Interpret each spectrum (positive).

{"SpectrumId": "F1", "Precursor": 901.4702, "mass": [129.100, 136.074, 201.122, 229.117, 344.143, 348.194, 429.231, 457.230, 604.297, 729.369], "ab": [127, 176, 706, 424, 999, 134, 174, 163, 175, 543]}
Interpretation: Not annotated. RT = 4.9 min

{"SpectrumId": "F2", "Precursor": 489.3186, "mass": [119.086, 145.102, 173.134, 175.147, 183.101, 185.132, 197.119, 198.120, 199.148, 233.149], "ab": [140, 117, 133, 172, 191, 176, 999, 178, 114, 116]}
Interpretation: The ion is C29H45O6+. A better scan would help confirm this. RT = 4.9 min

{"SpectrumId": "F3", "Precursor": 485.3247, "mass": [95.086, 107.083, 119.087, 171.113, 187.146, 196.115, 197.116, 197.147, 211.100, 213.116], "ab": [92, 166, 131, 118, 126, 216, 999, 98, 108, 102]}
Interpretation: The ion is C30H45O5+. A better scan would help confirm this. RT = 5.0 min

{"SpectrumId": "F4", "Precursor": 511.3035, "mass": [182.095, 183.102, 184.086, 224.107, 225.113, 226.114, 465.251, 483.257, 511.298], "ab": [34, 286, 114, 107, 999, 54, 28, 39, 80], "annotation": ["", "C10H15O3+", "C11H13NaO+•", "", "C12H17O4+", "", "", "", "C29H44NaO6+ precursor"]}
Interpretation: Tentative composition C29H44NaO6+. A better scan would help confirm this. RT = 5.0 min

{"SpectrumId": "F5", "Precursor": 487.3040, "mass": [145.100, 159.116, 161.132, 173.132, 175.147, 187.145, 197.117, 199.145, 213.112, 214.118], "ab": [308, 259, 242, 436, 281, 392, 382, 284, 999, 234], "annotation": ["", "C12H15+", "C12H17+", "C13H17+", "C13H19+", "", "C11H17O3+", "", "C11H17O4+", ""]}
Interpretation: Tentative composition C29H43O6+. RT = 5.0 min

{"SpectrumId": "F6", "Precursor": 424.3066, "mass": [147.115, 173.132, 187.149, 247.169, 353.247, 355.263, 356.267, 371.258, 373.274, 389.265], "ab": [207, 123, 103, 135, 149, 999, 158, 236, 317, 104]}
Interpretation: Tentative composition C24H42NO5+. RT = 5.2 min

{"SpectrumId": "F7", "Precursor": 371.2585, "mass": [147.116, 159.118, 185.132, 199.148, 211.148, 213.163, 239.180, 247.171, 261.184, 355.262], "ab": [323, 298, 253, 334, 260, 276, 284, 347, 293, 999], "annotation": ["C11H15+", "", "C14H17+", "C15H19+", "C16H19+", "C16H21+", "C18H23+", "", "C17H25O2+", ""]}
Interpretation: The ion is C24H35O3+. Likely class: Steroids and steroid derivatives. Possibly formed in the source. RT = 5.2 min

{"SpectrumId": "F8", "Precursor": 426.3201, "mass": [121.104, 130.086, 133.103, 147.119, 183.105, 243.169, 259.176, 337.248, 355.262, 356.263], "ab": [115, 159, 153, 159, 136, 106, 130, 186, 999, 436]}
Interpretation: [M+NH4]+ of C24H40O5; probably cholic acid, CC(CCC(=O)O)C1CCC2C3C(O)CC4CC(O)CCC4(C)C3CC(O)C12C or a near isomer. RT = 5.2 min

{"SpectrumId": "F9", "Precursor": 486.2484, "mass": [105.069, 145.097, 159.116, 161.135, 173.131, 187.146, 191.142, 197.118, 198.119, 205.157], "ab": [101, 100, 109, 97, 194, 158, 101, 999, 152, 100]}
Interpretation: By mass alone: 159.116 C12H15+, 145.097 C6H13N2O2+. RT = 5.2 min

{"SpectrumId": "F10", "Precursor": 404.2061, "mass": [91.056, 93.071, 105.070, 106.074, 111.045, 119.051, 121.065, 122.070, 129.054, 147.065], "ab": [53, 155, 999, 66, 87, 45, 657, 46, 65, 33], "annotation": ["", "", "C8H9+", "", "", "", "C8H9O+", "", "C6H9O3+", ""]}
Interpretation: Tentative composition C22H30NO6+. This ion alone may not settle the call. RT = 5.3 min

{"SpectrumId": "F11", "Precursor": 790.3790, "mass": [105.070, 106.073, 121.065, 129.054, 147.066, 267.121, 268.124, 387.180, 388.183, 409.161], "ab": [826, 69, 499, 87, 218, 482, 73, 999, 235, 224], "annotation": ["C8H9+", "", "C8H9O+", "C6H9O3+", "", "C14H19O5+", "", "C22H27O6+", "", ""]}
Interpretation: Tentative composition C44H56NO12+. This ion alone may not settle the call. RT = 5.3 min

{"SpectrumId": "F12", "Precursor": 387.1796, "mass": [91.055, 93.071, 103.055, 105.071, 106.073, 119.050, 121.065], "ab": [30, 100, 55, 999, 100, 45, 211], "annotation": ["", "", "C8H7+", "C8H9+", "", "C8H7O+", "C8H9O+"]}
Interpretation: Ion C22H27O6+, likely [M+H]+ of C22H26O6; structure open. A better scan would help confirm this. RT = 5.3 min.
Structure candidates for C22H26O6 [M+H]+, most likely first: Cc1ccc(C2OC3COC(c4ccc(C)cc4)OC3C(C(O)CO)O2)cc1 (0.33); Cc1ccc(C2OCC(C(O)C(O)C3COC(c4ccc(C)cc4)O3)O2)cc1 (0.10); Cc1ccc(C2OC3COC(c4ccccc4C)OC3C(C(O)CO)O2)cc1 (0.05); Cc1cccc(C2OC3COC(c4cccc(C)c4)OC3C(C(O)CO)O2)c1 (0.04); Cc1ccccc1C1OC2COC(c3ccccc3C)OC2C(C(O)CO)O1 (0.03); something else (0.45)

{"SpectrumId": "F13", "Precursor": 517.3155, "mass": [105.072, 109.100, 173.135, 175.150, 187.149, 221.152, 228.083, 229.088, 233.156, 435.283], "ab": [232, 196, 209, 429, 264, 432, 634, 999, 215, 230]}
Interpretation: The ion is C30H45O7+. A better scan would help confirm this. Much of the strong signal is not assigned to this ion. RT = 5.3 min

{"SpectrumId": "F14", "Precursor": 457.3301, "mass": [147.114, 159.116, 161.132, 173.134, 175.149, 183.101, 184.105, 187.145, 189.164, 201.163], "ab": [113, 116, 77, 93, 84, 999, 209, 79, 108, 109], "annotation": ["", "C12H15+", "C12H17+", "", "C13H19+", "C10H15O3+", "", "", "C14H21+", "C15H21+"]}
Interpretation: Ion C29H45O4+, likely [M+H]+ of C29H44O4; structure open. A better scan would help confirm this. RT = 5.4 min.
Structure candidates for C29H44O4 [M+H]+, most likely first: 30-Norhederagenin, C=C1CCC2(C(=O)O)CCC3(C)C(=CCC4C5(C)CCC(O)C(C)(CO)C5CCC43C)C2C1 (0.17); CC1CCCC2(C(=O)O)CCC3(C)C(=CCC4C5(C)CC(O)C(=O)C(C)(C)C5CCC43C)C12 (0.03); something else (0.80)

{"SpectrumId": "F15", "Precursor": 489.3189, "mass": [148.076, 175.148, 185.126, 197.117, 198.089, 212.107, 213.113, 214.114, 274.142, 276.156], "ab": [242, 57, 46, 63, 51, 48, 999, 189, 54, 63], "annotation": ["", "C13H19+", "", "C11H17O3+", "", "", "C11H17O4+", "", "", ""]}
Interpretation: Tentative composition C29H45O6+. A better scan would help confirm this. RT = 5.4 min.
Structure candidates for C29H44O6 [M+H]+, most likely first: CC(=O)OC1CC(=O)OC(C)(C)C2CCC3(C)C(CCC4C(C5(C)CCC(=O)O5)CCC43C)C12C (0.11); something else (0.89)

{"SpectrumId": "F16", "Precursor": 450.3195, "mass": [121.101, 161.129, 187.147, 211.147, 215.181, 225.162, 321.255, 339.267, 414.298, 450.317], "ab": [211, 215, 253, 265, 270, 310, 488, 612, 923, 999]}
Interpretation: Mass differences fit 2 H2O to 414.298. By mass alone: 121.101 C9H13+. RT = 5.4 min

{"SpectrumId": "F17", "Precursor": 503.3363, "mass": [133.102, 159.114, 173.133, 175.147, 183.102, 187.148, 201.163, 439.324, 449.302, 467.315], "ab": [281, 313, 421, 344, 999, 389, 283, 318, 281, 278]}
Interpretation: The ion is C30H47O6+. A better scan would help confirm this. RT = 5.4 min

{"SpectrumId": "F18", "Precursor": 429.3672, "mass": [84.082, 129.101, 130.087, 147.113, 199.147, 411.358, 412.364, 413.363, 414.298, 429.370], "ab": [332, 339, 999, 520, 93, 882, 158, 84, 128, 122], "annotation": ["", "", "C6H12NO2+", "C6H15N2O2+", "", "C24H47N2O3+ (H2O lost)", "", "", "", "C24H49N2O4+ precursor"]}
Interpretation: Tentatively 6-amino-2-(12-hydroxyoctadecanoylamino)hexanoic acid, CCCCCCC(O)CCCCCCCCCCC(=O)NC(CCCCN)C(=O)O or a related isomer (C24H48N2O4, [M+H]+). A better scan would help confirm this. RT = 5.5 min.
Structure candidates for C24H48N2O4 [M+H]+, most likely first: 6-amino-2-(12-hydroxyoctadecanoylamino)hexanoic acid, CCCCCCC(O)CCCCCCCCCCC(=O)NC(CCCCN)C(=O)O (0.21); CCCCCCC(O)CCCCCCCCCCC(=O)NCCCCC(N)C(=O)O (in silico) (0.03); something else (0.76)

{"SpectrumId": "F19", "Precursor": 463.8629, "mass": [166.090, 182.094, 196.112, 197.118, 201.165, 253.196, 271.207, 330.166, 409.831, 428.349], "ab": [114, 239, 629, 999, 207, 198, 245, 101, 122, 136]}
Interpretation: Mass differences fit 3 H2O to 409.831. RT = 5.5 min

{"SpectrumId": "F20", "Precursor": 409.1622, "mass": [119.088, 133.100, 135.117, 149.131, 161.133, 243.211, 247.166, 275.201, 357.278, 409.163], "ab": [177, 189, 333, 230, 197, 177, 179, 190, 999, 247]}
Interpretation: Tentative composition C22H26NaO6+. A better scan would help confirm this. RT = 5.5 min

{"SpectrumId": "F21", "Precursor": 501.3207, "mass": [149.096, 175.147, 185.132, 187.148, 199.147, 212.105, 227.128, 228.132, 233.153, 483.309], "ab": [153, 140, 165, 126, 99, 335, 999, 190, 97, 126], "annotation": ["C10H13O+", "C13H19+", "C14H17+", "C14H19+", "", "", "C12H19O4+", "", "C15H21O2+", "C30H43O5+ (H2O lost)"]}
Interpretation: Ion C30H45O6+, likely [M+H]+ of C30H44O6; structure open. RT = 5.6 min

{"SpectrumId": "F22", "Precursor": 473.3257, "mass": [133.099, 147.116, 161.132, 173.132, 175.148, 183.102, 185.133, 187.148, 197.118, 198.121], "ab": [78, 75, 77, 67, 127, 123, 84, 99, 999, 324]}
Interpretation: The ion is C29H45O5+. A better scan would help confirm this. RT = 5.7 min

{"SpectrumId": "F23", "Precursor": 518.3481, "mass": [119.083, 128.071, 231.076, 242.110, 337.251, 482.330, 500.337, 501.339, 502.341, 518.350], "ab": [49, 68, 42, 46, 48, 45, 999, 270, 85, 489], "annotation": ["", "C6H10NO2+", "", "", "C24H33O+", "", "C30H46NO5+ (H2O lost)", "", "", "C30H48NO6+ precursor"]}
Interpretation: Tentative composition C30H48NO6+. RT = 5.7 min

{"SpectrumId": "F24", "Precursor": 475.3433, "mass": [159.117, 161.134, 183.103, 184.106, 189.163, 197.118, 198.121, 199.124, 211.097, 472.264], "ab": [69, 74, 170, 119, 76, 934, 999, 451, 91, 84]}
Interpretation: The ion is C29H47O5+. A better scan would help confirm this. Much of the strong signal is not assigned to this ion. RT = 5.7 min

{"SpectrumId": "F25", "Precursor": 415.2116, "mass": [105.071, 107.083, 108.093, 117.082, 118.073, 119.086, 120.089, 135.082, 237.177, 240.180], "ab": [46, 182, 48, 47, 54, 999, 193, 123, 52, 66], "annotation": ["C8H9+", "", "", "", "", "C9H11+", "", "", "", ""]}
Interpretation: Tentative composition C24H31O6+. RT = 5.7 min

{"SpectrumId": "F26", "Precursor": 506.2149, "mass": [119.085, 133.099, 135.119, 159.114, 191.175, 211.096, 220.181, 221.155, 503.346, 506.215], "ab": [111, 129, 94, 97, 98, 200, 96, 204, 84, 999], "annotation": ["C9H11+", "", "", "", "", "C10H12N4Na+", "C13H22N3+", "", "", "C28H29N5NaO3+ precursor"]}
Interpretation: Ion C28H29N5NaO3+, likely [M+Na]+ of C28H29N5O3; structure open. This ion alone may not settle the call. RT = 5.7 min

{"SpectrumId": "F27", "Precursor": 484.2341, "mass": [183.102, 184.086, 197.117, 210.091, 211.097, 212.101], "ab": [141, 77, 38, 94, 999, 189], "annotation": ["C10H15O3+", "", "", "C14H12NO+", "C12H11N4+", ""]}
Interpretation: Tentatively CN(C(=O)Oc1cccc(-c2ccc(N3CCOCC3)cc2)c1)C1(c2ccnc(C#N)n2)CCCC1 or a related isomer (C28H29N5O3, [M+H]+). RT = 5.8 min

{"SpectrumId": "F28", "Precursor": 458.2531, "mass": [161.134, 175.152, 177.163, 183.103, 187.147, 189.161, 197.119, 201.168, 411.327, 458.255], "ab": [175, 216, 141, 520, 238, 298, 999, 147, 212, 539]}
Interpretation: Tentative composition C26H36NO6+. A better scan would help confirm this. RT = 5.8 min

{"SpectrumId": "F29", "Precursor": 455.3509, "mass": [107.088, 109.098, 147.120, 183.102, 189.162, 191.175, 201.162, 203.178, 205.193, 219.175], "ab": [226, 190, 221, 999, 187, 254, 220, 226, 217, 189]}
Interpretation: Ion C30H47O3+, likely [M+H]+ of C30H46O3; structure open. RT = 5.9 min

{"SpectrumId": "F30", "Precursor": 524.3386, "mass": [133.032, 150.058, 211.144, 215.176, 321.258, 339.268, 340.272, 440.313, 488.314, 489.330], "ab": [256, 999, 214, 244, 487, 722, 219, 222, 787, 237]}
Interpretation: The ion is C29H50NO5S+. A better scan would help confirm this. RT = 5.9 min

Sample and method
Sample origin: Mus musculus
Acquired on: impact
This injection: material: caecum tissue; health: healthy; extract: methanol-water (1:1); method: C18 RP-UHPLC, Bruker Maxis Impact, positive ESI
Dataset: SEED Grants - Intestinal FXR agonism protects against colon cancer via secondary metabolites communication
Keywords: SEED Grants, Mouse, GNPS, Metabolomics
Repository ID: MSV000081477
